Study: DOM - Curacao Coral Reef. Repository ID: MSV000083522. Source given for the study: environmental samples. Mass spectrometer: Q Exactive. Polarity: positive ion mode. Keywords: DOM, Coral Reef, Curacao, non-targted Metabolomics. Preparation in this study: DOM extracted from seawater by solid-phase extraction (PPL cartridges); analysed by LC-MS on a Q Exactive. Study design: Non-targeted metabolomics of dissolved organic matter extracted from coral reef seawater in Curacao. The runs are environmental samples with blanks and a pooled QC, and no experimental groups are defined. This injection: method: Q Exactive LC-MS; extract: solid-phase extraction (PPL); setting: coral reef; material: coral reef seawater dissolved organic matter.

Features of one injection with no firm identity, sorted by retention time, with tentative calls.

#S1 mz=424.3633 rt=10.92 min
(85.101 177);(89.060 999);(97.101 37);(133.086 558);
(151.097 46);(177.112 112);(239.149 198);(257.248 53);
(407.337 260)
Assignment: [M+NH4]+ of C22H46O6; probably Laureth-5, CCCCCCCCCCCCOCCOCCOCCOCCOCCO or a near isomer. Estimated probability 0.82.
Structure candidates for C22H46O6 [M+NH4]+, most likely first: Laureth-5, CCCCCCCCCCCCOCCOCCOCCOCCOCCO (82%) | none of these (18%)
Peaks: 85.101: C6H13+ | 151.097: C6H15O4+ | 239.149: C10H23O6+ | 407.337: C22H47O6+

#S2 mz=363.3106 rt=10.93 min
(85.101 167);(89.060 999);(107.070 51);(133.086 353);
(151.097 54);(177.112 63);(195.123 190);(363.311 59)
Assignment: Tentatively 3,6,9,12-Tetraoxatetracosan-1-ol, CCCCCCCCCCCCOCCOCCOCCOCCO or a related isomer (C20H42O5, [M+H]+). Likely class: Organooxygen compounds. Estimated probability 0.58.
Structure candidates for C20H42O5 [M+H]+, most likely first: 3,6,9,12-Tetraoxatetracosan-1-ol, CCCCCCCCCCCCOCCOCCOCCOCCO (30%) | 2-[2-[2-[2-(3-methylundecoxy)ethoxy]ethoxy]ethoxy]ethanol, CCCCCCCCC(C)CCOCCOCCOCCOCCO (3%) | none of these (67%)
Peaks: 85.101: C6H13+ | 107.070: C4H11O3+ | 151.097: C6H15O4+ | 195.123: C8H19O5+ | 363.311: C20H43O5+ precursor

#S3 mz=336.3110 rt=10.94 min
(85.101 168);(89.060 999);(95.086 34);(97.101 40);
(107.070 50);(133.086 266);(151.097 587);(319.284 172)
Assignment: [M+NH4]+ of C18H38O4; probably Triethylene Glycol Monododecyl Ether, CCCCCCCCCCCCOCCOCCOCCO or a near isomer. Likely class: Organooxygen compounds. Estimated probability 0.72.
Structure candidates for C18H38O4 [M+NH4]+, most likely first: Triethylene Glycol Monododecyl Ether, CCCCCCCCCCCCOCCOCCOCCO (72%) | 2-[2-[2-(10-methylundecoxy)ethoxy]ethoxy]ethanol, CC(C)CCCCCCCCCOCCOCCOCCO (6%) | 2-[2-[2-(3-methylundecoxy)ethoxy]ethoxy]ethanol, CCCCCCCCC(C)CCOCCOCCOCCO (5%) | 2-[2-[2-(9-methylundecoxy)ethoxy]ethoxy]ethanol, CCC(C)CCCCCCCCOCCOCCOCCO (4%) | 2-[2-[2-(5-methylundecoxy)ethoxy]ethoxy]ethanol, CCCCCCC(C)CCCCOCCOCCOCCO (3%) | none of these (10%)
Peaks: 85.101: C6H13+ | 97.101: C7H13+ | 107.070: C4H11O3+ | 151.097: C6H15O4+ | 319.284: C18H39O4+

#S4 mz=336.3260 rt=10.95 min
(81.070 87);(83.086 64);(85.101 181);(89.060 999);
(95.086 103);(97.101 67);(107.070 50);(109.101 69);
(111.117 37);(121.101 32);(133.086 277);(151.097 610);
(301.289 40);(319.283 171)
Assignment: Best ion formula, uncertain: C22H42NO+. A better scan would help confirm this. Much of the strong signal is not assigned to this ion.

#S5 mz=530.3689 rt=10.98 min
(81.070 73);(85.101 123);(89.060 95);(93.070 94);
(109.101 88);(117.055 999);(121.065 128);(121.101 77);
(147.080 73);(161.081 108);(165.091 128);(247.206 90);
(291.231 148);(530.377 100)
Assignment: Tentatively CCCCCCCCCc1ccc(OCCOCCOCCOCCOCCOCC(=O)OC)cc1 or a related isomer (C28H48O8, [M+NH4]+). Estimated probability 0.51.
Structure candidates for C28H48O8 [M+NH4]+, most likely first: CCCCCCCCCc1ccc(OCCOCCOCCOCCOCCOCC(=O)OC)cc1 (27%) | CCCCCCC(C)(C)c1ccc(OCCOCCOCCOCCOCCOCC(=O)OC)cc1 (in silico) (9%) | none of these (64%)
Peaks: 81.070: C6H9+ | 85.101: C6H13+ | 93.070: C7H9+ | 109.101: C8H13+ | 117.055: C5H9O3+ | 121.065: C8H9O+ | 121.101: C9H13+ | 147.080: C10H11O+ | 161.081: C7H13O4+ | 165.091: C10H13O2+ | 247.206: C17H27O+ | 291.231: C19H31O2+

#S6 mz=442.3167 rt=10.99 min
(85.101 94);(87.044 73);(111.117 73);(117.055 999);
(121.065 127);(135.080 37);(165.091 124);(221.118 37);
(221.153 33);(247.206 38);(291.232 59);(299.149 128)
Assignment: Tentatively CCCCCCCCCc1ccc(OCCOCCOCCOCC(=O)OC)cc1 or a related isomer (C24H40O6, [M+NH4]+). Likely class: Phenol ethers. Estimated probability 0.52.
Structure candidates for C24H40O6 [M+NH4]+, most likely first: CCCCCCCCCc1ccc(OCCOCCOCCOCC(=O)OC)cc1 (43%) | CCCCCCC(C)(C)c1ccc(OCCOCCOCCOCC(=O)OC)cc1 (in silico) (4%) | none of these (53%)
Peaks: 85.101: C6H13+ | 87.044: C4H7O2+ | 111.117: C8H15+ | 117.055: C5H9O3+ | 121.065: C8H9O+ | 165.091: C10H13O2+ | 291.232: C19H31O2+ | 299.149: C15H23O6+

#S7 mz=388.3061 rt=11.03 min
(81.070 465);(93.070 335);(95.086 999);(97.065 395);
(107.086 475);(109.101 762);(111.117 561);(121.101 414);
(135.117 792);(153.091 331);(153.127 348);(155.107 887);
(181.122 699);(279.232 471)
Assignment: C21H42NO5+; most likely C21H38O5 as [M+NH4]+. No structure assigned. Estimated probability 0.86.
Peaks: 81.070: C6H9+ | 93.070: C7H9+ | 95.086: C7H11+ | 97.065: C6H9O+ | 107.086: C8H11+ | 109.101: C8H13+ | 111.117: C8H15+ | 121.101: C9H13+ | 135.117: C10H15+ | 153.091: C9H13O2+ | 153.127: C10H17O+ | 155.107: C9H15O2+ | 181.122: C11H17O2+ | 279.232: C18H31O2+

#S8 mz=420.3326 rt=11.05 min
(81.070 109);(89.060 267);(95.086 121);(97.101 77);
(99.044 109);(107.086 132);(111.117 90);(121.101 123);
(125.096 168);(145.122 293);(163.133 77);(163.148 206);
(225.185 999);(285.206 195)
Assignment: Best ion formula, uncertain: C22H46NO6+. This ion alone may not settle the call. Estimated probability 0.54.
Peaks: 81.070: C6H9+ | 95.086: C7H11+ | 97.101: C7H13+ | 99.044: C5H7O2+ | 107.086: C8H11+ | 111.117: C8H15+ | 121.101: C9H13+ | 125.096: C8H13O+ | 145.122: C8H17O2+ | 163.133: C8H19O3+ | 163.148: C12H19+ | 225.185: C14H25O2+

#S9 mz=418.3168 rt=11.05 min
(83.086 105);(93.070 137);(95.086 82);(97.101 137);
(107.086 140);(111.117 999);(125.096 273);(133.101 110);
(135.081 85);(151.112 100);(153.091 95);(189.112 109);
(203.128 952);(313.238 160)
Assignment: C22H44NO6+; most likely C22H40O6 as [M+NH4]+. No structure assigned. Likely class: Fatty Acyls. Estimated probability 0.86.
Peaks: 83.086: C6H11+ | 93.070: C7H9+ | 95.086: C7H11+ | 97.101: C7H13+ | 107.086: C8H11+ | 111.117: C8H15+ | 125.096: C8H13O+ | 133.101: C10H13+ | 135.081: C9H11O+ | 151.112: C10H15O+ | 153.091: C9H13O2+ | 189.112: C9H17O4+ | 203.128: C10H19O4+ | 313.238: C18H33O4+

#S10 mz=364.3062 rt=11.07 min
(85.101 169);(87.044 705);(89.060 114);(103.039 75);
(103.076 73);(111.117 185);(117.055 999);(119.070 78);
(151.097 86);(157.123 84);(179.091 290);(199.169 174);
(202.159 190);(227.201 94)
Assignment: Tentatively methyl 2-[2-(2-dodecoxyethoxy)ethoxy]acetate, CCCCCCCCCCCCOCCOCCOCC(=O)OC or a related isomer (C19H38O5, [M+NH4]+). Estimated probability 0.51.
Structure candidates for C19H38O5 [M+NH4]+, most likely first: methyl 2-[2-(2-dodecoxyethoxy)ethoxy]acetate, CCCCCCCCCCCCOCCOCCOCC(=O)OC (51%) | none of these (49%)
Peaks: 85.101: C6H13+ | 87.044: C4H7O2+ | 103.039: C4H7O3+ | 103.076: C5H11O2+ | 111.117: C8H15+ | 117.055: C5H9O3+ | 119.070: C5H11O3+ | 151.097: C6H15O4+ | 157.123: C9H17O2+ | 179.091: C7H15O5+ | 199.169: C12H23O2+

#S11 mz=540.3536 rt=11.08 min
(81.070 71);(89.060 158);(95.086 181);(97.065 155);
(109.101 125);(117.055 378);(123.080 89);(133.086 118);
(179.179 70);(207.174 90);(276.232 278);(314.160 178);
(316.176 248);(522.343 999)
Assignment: [M+H]+ of C29H49NO8; best candidate, uncertain: Methyl tumonoate B, CCCCCCCC=C(C)C(O)C(C)C(=O)N1CCCC1C(=O)OC(C(=O)OC(C)C(=O)OC)C(C)CC. Likely class: Peptidomimetics. Estimated probability 0.53.
Structure candidates for C29H49NO8 [M+H]+, most likely first: Methyl tumonoate B, CCCCCCCC=C(C)C(O)C(C)C(=O)N1CCCC1C(=O)OC(C(=O)OC(C)C(=O)OC)C(C)CC (53%) | none of these (47%)
Peaks: 81.070: C6H9+ | 95.086: C7H11+ | 97.065: C6H9O+ | 109.101: C8H13+ | 117.055: C5H9O3+ | 123.080: C8H11O+ | 179.179: C13H23+ | 207.174: C14H23O+ | 276.232: C18H30NO+ | 314.160: C15H24NO6+ | 316.176: C15H26NO6+ | 522.343: C29H48NO7+

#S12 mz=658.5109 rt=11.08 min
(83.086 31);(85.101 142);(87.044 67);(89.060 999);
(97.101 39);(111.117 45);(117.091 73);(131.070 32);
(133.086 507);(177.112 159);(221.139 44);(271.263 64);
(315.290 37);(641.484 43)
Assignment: Tentatively C13-Alcohol-10-ethoxylate, CCCCCCCCCCCCCOCCOCCOCCOCCOCCOCCOCCOCCOCCOCCO or a related isomer (C33H68O11, [M+NH4]+). Likely class: Organooxygen compounds. Estimated probability 0.52.
Structure candidates for C33H68O11 [M+NH4]+, most likely first: C13-Alcohol-10-ethoxylate, CCCCCCCCCCCCCOCCOCCOCCOCCOCCOCCOCCOCCOCCOCCO (41%) | CC(C)CCCCCCCCCCOCCOCCOCCOCCOCCOCCOCCOCCOCCOCCO (5%) | none of these (54%)
Peaks: 85.101: C6H13+ | 87.044: C4H7O2+ | 89.060: C4H9O2+ | 111.117: C8H15+ | 117.091: C6H13O2+ | 133.086: C6H13O3+ | 177.112: C8H17O4+ | 221.139: C10H21O5+ | 271.263: C17H35O2+ | 641.484: C33H69O11+

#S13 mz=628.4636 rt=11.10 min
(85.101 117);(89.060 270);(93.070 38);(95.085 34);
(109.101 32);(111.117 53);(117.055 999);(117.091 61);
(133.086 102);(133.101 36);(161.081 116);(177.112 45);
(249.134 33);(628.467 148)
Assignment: Tentatively CCCCCCCCCCCCOCCOCCOCCOCCOCCOCCOCCOCCOCC(=O)OC or a related isomer (C31H62O11, [M+NH4]+). Likely class: Carboxylic acids and derivatives. Estimated probability 0.56.
Structure candidates for C31H62O11 [M+NH4]+, most likely first: CCCCCCCCCCCCOCCOCCOCCOCCOCCOCCOCCOCCOCC(=O)OC (56%) | CCCCCCCCCCCCOCCOCCOCCOCCOCCOCCOCCOCCOCCC(=O)O (4%) | none of these (40%)
Peaks: 85.101: C6H13+ | 89.060: C4H9O2+ | 111.117: C8H15+ | 117.055: C5H9O3+ | 117.091: C6H13O2+ | 133.086: C6H13O3+ | 161.081: C7H13O4+ | 177.112: C8H17O4+ | 628.467: C31H66NO11+ precursor

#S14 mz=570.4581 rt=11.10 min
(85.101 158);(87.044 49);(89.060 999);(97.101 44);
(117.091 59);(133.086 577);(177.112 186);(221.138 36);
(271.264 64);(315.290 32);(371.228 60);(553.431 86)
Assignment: C29H64NO9+; most likely C29H60O9 as [M+NH4]+. No structure assigned. Likely class: Organooxygen compounds. Estimated probability 0.98.
Structure candidates for C29H60O9 [M+NH4]+, most likely first: CCCCCCCCCCCCCOCCOCCOCCOCCOCCOCCOCCOCCO (24%) | CCCCCCCCCCCCOCCOCCOCCOCCOCCOCCOCCOCCOC (4%) | CC(C)CCCCCCCCCCOCCOCCOCCOCCOCCOCCOCCOCCO (3%) | none of these (69%)
Peaks: 85.101: C6H13+ | 87.044: C4H7O2+ | 89.060: C4H9O2+ | 97.101: C7H13+ | 117.091: C6H13O2+ | 133.086: C6H13O3+ | 177.112: C8H17O4+ | 271.264: C17H35O2+ | 371.228: C16H35O9+ | 553.431: C29H61O9+

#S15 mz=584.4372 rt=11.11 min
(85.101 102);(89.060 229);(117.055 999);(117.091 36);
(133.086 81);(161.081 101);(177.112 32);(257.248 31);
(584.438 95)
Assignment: Tentatively CCCCCCCCCCCCOCCOCCOCCOCCOCCOCCOCCOCC(=O)OC or a related isomer (C29H58O10, [M+NH4]+). Likely class: Carboxylic acids and derivatives. Estimated probability 0.61.
Structure candidates for C29H58O10 [M+NH4]+, most likely first: CCCCCCCCCCCCOCCOCCOCCOCCOCCOCCOCCOCC(=O)OC (61%) | none of these (39%)
Peaks: 85.101: C6H13+ | 89.060: C4H9O2+ | 117.055: C5H9O3+ | 133.086: C6H13O3+ | 161.081: C7H13O4+ | 584.438: C29H62NO10+ precursor

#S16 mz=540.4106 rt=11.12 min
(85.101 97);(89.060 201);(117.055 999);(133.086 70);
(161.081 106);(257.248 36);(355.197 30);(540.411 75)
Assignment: [M+NH4]+ of C27H54O9; probably CCCCCCCCCCCCOCCOCCOCCOCCOCCOCCOCC(=O)OC or a near isomer. Likely class: Carboxylic acids and derivatives. Estimated probability 0.74.
Structure candidates for C27H54O9 [M+NH4]+, most likely first: CCCCCCCCCCCCOCCOCCOCCOCCOCCOCCOCC(=O)OC (74%) | none of these (26%)
Peaks: 85.101: C6H13+ | 89.060: C4H9O2+ | 117.055: C5H9O3+ | 133.086: C6H13O3+ | 161.081: C7H13O4+ | 540.411: C27H58NO9+ precursor

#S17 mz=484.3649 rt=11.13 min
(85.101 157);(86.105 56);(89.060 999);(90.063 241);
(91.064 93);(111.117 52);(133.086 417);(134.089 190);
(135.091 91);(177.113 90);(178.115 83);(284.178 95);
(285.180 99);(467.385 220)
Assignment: C27H50NO6+; most likely C27H46O6 as [M+NH4]+. No structure assigned. A better scan would help confirm this. Estimated probability 0.71.
Peaks: 85.101: C6H13+ | 111.117: C8H15+

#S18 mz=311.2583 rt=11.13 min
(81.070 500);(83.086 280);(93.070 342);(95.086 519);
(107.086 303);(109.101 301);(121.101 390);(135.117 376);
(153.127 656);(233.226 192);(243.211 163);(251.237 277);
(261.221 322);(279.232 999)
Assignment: Probably FA 18:2;O methyl ester, C19H34O3, as [M+H]+. Estimated probability 0.80.
Peaks: 81.070: C6H9+ | 83.086: C6H11+ | 93.070: C7H9+ | 95.086: C7H11+ | 107.086: C8H11+ | 109.101: C8H13+ | 121.101: C9H13+ | 135.117: C10H15+ | 153.127: C10H17O+ | 233.226: C17H29+ | 243.211: C18H27+ | 251.237: C17H31O+ | 261.221: C18H29O+ | 279.232: C18H31O2+

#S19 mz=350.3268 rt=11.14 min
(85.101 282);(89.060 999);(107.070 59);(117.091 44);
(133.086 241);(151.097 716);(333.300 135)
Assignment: Tentatively 2-[2-(2-tridecoxyethoxy)ethoxy]ethanol, CCCCCCCCCCCCCOCCOCCOCCO or a related isomer (C19H40O4, [M+NH4]+). Estimated probability 0.55.
Structure candidates for C19H40O4 [M+NH4]+, most likely first: 2-[2-(2-tridecoxyethoxy)ethoxy]ethanol, CCCCCCCCCCCCCOCCOCCOCCO (55%) | 2-[2-[2-(11-methyldodecoxy)ethoxy]ethoxy]ethanol, CC(C)CCCCCCCCCCOCCOCCOCCO (7%) | none of these (38%)
Peaks: 85.101: C6H13+ | 107.070: C4H11O3+ | 117.091: C6H13O2+ | 151.097: C6H15O4+ | 333.300: C19H41O4+

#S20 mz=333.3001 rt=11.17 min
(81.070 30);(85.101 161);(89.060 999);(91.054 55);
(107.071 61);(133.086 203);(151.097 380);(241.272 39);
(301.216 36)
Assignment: Tentatively 2-[2-(2-tridecoxyethoxy)ethoxy]ethanol, CCCCCCCCCCCCCOCCOCCOCCO or a related isomer (C19H40O4, [M+H]+). Likely class: Organooxygen compounds. Estimated probability 0.61.
Structure candidates for C19H40O4 [M+H]+, most likely first: 2-[2-(2-tridecoxyethoxy)ethoxy]ethanol, CCCCCCCCCCCCCOCCOCCOCCO (61%) | 2-[2-[2-(11-methyldodecoxy)ethoxy]ethoxy]ethanol, CC(C)CCCCCCCCCCOCCOCCOCCO (4%) | none of these (35%)
Peaks: 85.101: C6H13+ | 91.054: C7H7+ | 107.071: C4H11O3+ | 151.097: C6H15O4+

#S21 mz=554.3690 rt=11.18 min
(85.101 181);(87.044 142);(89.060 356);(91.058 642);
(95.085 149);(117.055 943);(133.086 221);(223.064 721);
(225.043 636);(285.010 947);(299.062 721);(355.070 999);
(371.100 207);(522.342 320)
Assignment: Reads as siloxane background ion. Estimated probability 0.95.

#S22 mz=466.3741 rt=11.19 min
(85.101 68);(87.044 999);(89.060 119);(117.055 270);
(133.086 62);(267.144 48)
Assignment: Tentatively CCCCCCCCCCCCCOCCOCCOCCOCCOCC(=O)OC or a related isomer (C24H48O7, [M+NH4]+). Estimated probability 0.51.
Structure candidates for C24H48O7 [M+NH4]+, most likely first: CCCCCCCCCCCCCOCCOCCOCCOCCOCC(=O)OC (29%) | none of these (71%)
Peaks: 85.101: C6H13+ | 87.044: C4H7O2+ | 117.055: C5H9O3+ | 267.144: C11H23O7+

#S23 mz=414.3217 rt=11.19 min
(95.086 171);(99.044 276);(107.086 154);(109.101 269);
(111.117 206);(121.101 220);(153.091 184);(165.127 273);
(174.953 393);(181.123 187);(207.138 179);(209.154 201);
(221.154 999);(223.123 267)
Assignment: Best ion formula, uncertain: C23H44NO5+. Estimated probability 0.59.
Peaks: 95.086: C7H11+ | 99.044: C5H7O2+ | 107.086: C8H11+ | 109.101: C8H13+ | 111.117: C8H15+ | 121.101: C9H13+ | 153.091: C9H13O2+ | 165.127: C11H17O+ | 181.123: C11H17O2+ | 207.138: C13H19O2+ | 209.154: C13H21O2+ | 221.154: C14H21O2+

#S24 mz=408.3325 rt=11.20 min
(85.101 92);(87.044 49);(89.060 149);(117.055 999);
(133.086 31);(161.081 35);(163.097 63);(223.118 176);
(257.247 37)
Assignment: [M+NH4]+ of C21H42O6; probably methyl 2-[2-[2-(2-dodecoxyethoxy)ethoxy]ethoxy]acetate, CCCCCCCCCCCCOCCOCCOCCOCC(=O)OC or a near isomer. Likely class: Carboxylic acids and derivatives. Estimated probability 0.73.
Structure candidates for C21H42O6 [M+NH4]+, most likely first: methyl 2-[2-[2-(2-dodecoxyethoxy)ethoxy]ethoxy]acetate, CCCCCCCCCCCCOCCOCCOCCOCC(=O)OC (73%) | none of these (27%)
Peaks: 85.101: C6H13+ | 87.044: C4H7O2+ | 117.055: C5H9O3+ | 163.097: C7H15O4+ | 223.118: C9H19O6+

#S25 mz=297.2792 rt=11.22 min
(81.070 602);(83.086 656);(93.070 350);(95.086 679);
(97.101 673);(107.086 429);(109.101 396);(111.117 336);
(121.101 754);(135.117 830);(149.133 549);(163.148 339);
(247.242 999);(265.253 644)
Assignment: C19H37O2+; most likely C19H36O2 as [M+H]+. No structure assigned. Likely class: Fatty Acyls. Estimated probability 0.84.
Peaks: 81.070: C6H9+ | 83.086: C6H11+ | 93.070: C7H9+ | 95.086: C7H11+ | 97.101: C7H13+ | 107.086: C8H11+ | 109.101: C8H13+ | 111.117: C8H15+ | 121.101: C9H13+ | 135.117: C10H15+ | 149.133: C11H17+ | 163.148: C12H19+ | 247.242: C18H31+ | 265.253: C18H33O+

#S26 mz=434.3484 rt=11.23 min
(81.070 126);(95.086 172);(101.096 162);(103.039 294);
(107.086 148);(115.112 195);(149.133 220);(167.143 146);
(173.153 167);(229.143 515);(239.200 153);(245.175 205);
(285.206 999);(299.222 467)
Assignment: C23H48NO6+; most likely C23H44O6 as [M+NH4]+. No structure assigned. A better scan would help confirm this. Estimated probability 0.90.
Peaks: 81.070: C6H9+ | 95.086: C7H11+ | 101.096: C6H13O+ | 103.039: C4H7O3+ | 107.086: C8H11+ | 115.112: C7H15O+ | 149.133: C11H17+ | 167.143: C11H19O+ | 173.153: C10H21O2+ | 229.143: C12H21O4+ | 245.175: C13H25O4+

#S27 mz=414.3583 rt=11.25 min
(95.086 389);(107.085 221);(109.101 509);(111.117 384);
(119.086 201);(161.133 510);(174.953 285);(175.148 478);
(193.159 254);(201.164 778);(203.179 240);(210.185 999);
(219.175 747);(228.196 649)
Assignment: Best ion formula, uncertain: C24H48NO4+. Estimated probability 0.72.
Peaks: 95.086: C7H11+ | 107.085: C8H11+ | 109.101: C8H13+ | 111.117: C8H15+ | 119.086: C9H11+ | 161.133: C12H17+ | 175.148: C13H19+ | 193.159: C13H21O+ | 201.164: C15H21+ | 203.179: C15H23+ | 210.185: C13H24NO+ | 219.175: C15H23O+ | 228.196: C13H26NO2+

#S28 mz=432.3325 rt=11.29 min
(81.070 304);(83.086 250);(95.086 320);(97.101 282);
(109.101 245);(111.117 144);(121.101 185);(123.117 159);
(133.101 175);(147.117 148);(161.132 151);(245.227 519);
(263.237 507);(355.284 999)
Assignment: Tentatively methyl 9,10-diacetyloxyoctadecanoate, CCCCCCCCC(OC(C)=O)C(CCCCCCCC(=O)OC)OC(C)=O or a related isomer (C23H42O6, [M+NH4]+). Likely class: Fatty Acyls. Estimated probability 0.51.
Structure candidates for C23H42O6 [M+NH4]+, most likely first: methyl 9,10-diacetyloxyoctadecanoate, CCCCCCCCC(OC(C)=O)C(CCCCCCCC(=O)OC)OC(C)=O (37%) | methyl 9,13-diacetyloxyoctadecanoate, CCCCCC(CCCC(CCCCCCCC(=O)OC)OC(C)=O)OC(C)=O (4%) | none of these (59%)
Peaks: 81.070: C6H9+ | 83.086: C6H11+ | 95.086: C7H11+ | 97.101: C7H13+ | 109.101: C8H13+ | 111.117: C8H15+ | 121.101: C9H13+ | 123.117: C9H15+ | 133.101: C10H13+ | 147.117: C11H15+ | 161.132: C12H17+ | 355.284: C21H39O4+

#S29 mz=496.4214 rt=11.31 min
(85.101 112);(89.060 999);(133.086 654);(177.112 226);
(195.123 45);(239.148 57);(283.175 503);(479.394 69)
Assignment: C26H58NO7+; most likely C26H54O7 as [M+NH4]+. No structure assigned. Likely class: Organooxygen compounds. Estimated probability 0.90.
Structure candidates for C26H54O7 [M+NH4]+, most likely first: 3,6,9,12,15,18-Hexaoxadotriacontan-1-ol, CCCCCCCCCCCCCCOCCOCCOCCOCCOCCOCCO (30%) | CCCCCCCCCCCCC(C)OCCOCCOCCOCCOCCOCCO (in silico) (7%) | none of these (63%)
Peaks: 85.101: C6H13+ | 195.123: C8H19O5+ | 239.148: C10H23O6+ | 283.175: C12H27O7+ | 479.394: C26H55O7+
